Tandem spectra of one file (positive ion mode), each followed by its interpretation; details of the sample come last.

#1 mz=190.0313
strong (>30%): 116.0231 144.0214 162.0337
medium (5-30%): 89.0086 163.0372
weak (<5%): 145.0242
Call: Reads as calcium adduct ion (CaC6H13NOCl+). Confidence 0.62. Retention time: 90 s.

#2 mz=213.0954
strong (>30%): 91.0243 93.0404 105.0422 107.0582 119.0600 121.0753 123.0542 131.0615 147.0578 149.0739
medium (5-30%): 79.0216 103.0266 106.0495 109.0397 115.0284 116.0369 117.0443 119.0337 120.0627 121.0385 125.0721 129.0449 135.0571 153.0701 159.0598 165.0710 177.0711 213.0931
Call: Small ions: 106.0495 C3H8NO3+. Formula: undetermined. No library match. Retention time: 138 s.

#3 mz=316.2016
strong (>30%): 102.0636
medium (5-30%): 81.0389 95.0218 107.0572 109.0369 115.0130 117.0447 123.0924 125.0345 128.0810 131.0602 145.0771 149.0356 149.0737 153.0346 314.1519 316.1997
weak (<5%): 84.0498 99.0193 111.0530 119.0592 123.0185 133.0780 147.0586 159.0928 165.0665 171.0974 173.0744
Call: Small ions: 131.0602 C8H7N2+, 125.0345 C5H5N2O2+, 117.0447 C7H5N2+. Formula: undetermined. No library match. Retention time: 148 s.

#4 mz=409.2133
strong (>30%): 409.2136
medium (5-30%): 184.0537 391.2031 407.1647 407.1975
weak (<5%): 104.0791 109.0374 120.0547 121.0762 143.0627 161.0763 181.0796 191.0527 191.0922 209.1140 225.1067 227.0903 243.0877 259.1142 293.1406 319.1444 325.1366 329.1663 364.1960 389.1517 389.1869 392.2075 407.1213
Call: Ion formula probably C24H29N2O4+. A better scan would help confirm this. Retention time: 167 s.

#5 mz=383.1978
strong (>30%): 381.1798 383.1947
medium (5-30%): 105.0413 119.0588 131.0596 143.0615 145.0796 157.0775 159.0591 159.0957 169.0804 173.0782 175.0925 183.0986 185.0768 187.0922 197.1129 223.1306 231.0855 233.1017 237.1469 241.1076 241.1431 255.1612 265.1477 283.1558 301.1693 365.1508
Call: Ion formula probably C22H27N2O4+. Retention time: 169 s.

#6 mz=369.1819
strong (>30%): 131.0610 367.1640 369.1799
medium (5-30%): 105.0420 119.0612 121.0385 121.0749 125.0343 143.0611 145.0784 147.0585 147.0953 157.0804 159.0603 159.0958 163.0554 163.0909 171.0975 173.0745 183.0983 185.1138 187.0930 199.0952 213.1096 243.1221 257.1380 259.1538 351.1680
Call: Ion formula probably C21H25N2O4+. A better scan would help confirm this. Retention time: 173 s.

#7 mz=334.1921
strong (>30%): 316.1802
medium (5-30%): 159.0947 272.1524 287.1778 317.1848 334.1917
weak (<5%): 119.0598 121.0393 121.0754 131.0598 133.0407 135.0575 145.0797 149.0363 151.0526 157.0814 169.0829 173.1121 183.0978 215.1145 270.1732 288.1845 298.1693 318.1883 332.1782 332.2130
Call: Mass differences fit H2O to 316.1802. Ranked ion formulas (unconfirmed): C21H24N3O+ 0.77. If right, neutral C21H23N3O, [M+H]+. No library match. Retention time: 176 s.

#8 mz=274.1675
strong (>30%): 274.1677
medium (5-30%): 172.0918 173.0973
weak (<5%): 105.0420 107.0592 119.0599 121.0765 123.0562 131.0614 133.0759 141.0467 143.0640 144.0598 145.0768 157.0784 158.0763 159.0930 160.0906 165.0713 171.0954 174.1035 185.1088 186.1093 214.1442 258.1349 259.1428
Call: Small ions: 121.0765 C7H9N2+, 119.0599 C7H7N2+. Formula: undetermined. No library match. Retention time: 177 s.

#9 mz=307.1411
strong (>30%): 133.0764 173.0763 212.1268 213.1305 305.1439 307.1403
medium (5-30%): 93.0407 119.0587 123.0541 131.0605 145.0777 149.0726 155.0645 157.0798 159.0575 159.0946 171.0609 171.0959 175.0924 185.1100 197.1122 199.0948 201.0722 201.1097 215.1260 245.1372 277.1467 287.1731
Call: Small ions: 131.0605 C8H7N2+. Formula: undetermined. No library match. Retention time: 180 s.

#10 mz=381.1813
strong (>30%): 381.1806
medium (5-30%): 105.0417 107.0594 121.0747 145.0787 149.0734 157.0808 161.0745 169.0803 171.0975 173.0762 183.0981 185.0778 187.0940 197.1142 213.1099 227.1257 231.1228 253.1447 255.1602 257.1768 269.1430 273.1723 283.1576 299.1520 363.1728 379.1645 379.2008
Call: Ion formula probably C22H25N2O4+. Retention time: 181 s.

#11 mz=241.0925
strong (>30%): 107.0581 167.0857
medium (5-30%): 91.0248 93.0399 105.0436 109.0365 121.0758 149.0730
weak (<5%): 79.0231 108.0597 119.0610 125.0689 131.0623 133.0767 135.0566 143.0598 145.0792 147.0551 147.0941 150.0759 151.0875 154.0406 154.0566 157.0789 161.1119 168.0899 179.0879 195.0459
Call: Small ions: 167.0857 C13H11+, 121.0758 C7H9N2+. Formula: undetermined. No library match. Retention time: 186 s.

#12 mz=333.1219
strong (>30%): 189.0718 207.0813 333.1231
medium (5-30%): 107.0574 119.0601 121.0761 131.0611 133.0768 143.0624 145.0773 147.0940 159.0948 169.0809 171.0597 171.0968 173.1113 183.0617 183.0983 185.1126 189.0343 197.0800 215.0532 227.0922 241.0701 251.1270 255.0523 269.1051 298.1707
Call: Mass differences fit CH2O2 + H2O to 269.1051. Small ions: 121.0761 C7H9N2+, 119.0601 C7H7N2+. Formula: undetermined. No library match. Retention time: 187 s.

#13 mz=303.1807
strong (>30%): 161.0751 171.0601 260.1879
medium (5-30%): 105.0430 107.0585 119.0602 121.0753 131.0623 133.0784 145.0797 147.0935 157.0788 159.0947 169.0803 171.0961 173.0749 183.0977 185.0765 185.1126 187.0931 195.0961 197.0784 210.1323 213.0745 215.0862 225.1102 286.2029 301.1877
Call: Small ions: 119.0602 C7H7N2+. Formula: undetermined. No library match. Retention time: 189 s.

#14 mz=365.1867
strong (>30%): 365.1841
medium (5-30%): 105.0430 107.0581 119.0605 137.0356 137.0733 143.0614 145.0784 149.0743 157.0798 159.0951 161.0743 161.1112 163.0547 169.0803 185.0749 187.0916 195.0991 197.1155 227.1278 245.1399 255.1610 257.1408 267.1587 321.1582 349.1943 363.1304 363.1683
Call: Ion C22H25N2O3+, likely [M+H]+ of C22H24N2O3; structure open. Retention time: 190 s.

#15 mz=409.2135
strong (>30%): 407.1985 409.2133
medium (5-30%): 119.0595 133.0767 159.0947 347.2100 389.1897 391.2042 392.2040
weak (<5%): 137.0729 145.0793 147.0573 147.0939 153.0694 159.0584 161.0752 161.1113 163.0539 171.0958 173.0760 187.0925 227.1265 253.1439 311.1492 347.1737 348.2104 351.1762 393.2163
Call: Ion formula probably C24H29N2O4+. A better scan would help confirm this. Retention time: 192 s.

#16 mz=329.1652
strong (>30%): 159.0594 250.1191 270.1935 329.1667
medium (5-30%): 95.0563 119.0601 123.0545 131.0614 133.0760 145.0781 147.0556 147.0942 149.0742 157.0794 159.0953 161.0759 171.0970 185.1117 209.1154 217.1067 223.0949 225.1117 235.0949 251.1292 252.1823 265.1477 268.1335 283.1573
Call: Mass differences fit CH2O2 + H2O to 265.1477. Small ions: 119.0601 C7H7N2+. Formula: undetermined. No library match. Retention time: 193 s.

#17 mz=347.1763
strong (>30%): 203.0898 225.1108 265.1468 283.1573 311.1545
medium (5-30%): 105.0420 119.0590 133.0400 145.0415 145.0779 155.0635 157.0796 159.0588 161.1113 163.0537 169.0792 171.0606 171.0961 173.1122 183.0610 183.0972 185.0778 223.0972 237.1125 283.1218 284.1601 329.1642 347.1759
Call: Ion formula probably C22H23N2O2+. Another ion of the same compound would help confirm this. Much of the strong signal is not assigned to this ion. Retention time: 193 s.

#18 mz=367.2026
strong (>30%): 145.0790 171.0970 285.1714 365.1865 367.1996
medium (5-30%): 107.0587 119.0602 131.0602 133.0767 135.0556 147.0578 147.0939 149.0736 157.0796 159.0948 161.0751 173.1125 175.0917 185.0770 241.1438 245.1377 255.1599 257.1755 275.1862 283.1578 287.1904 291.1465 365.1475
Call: Composition C22H27N2O3+; not identified further. A better scan would help confirm this. Retention time: 196 s.

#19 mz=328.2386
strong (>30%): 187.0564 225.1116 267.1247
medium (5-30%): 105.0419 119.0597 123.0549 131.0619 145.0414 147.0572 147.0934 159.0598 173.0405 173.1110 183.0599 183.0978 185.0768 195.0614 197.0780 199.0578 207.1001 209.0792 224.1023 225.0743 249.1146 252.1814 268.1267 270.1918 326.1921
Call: Small ions: 123.0549 C6H7N2O+. Formula: undetermined. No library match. Retention time: 196 s.

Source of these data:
Organism: Trachymyrmex septentrionalis and its fungal garden
Mass spectrometer: impact HD
Latitude and longitude as deposited: 39.75 N, 74.58 W
Extract: dichloromethane:methanol 2:1
Material: fungus garden
Chamber: bottom
Dataset: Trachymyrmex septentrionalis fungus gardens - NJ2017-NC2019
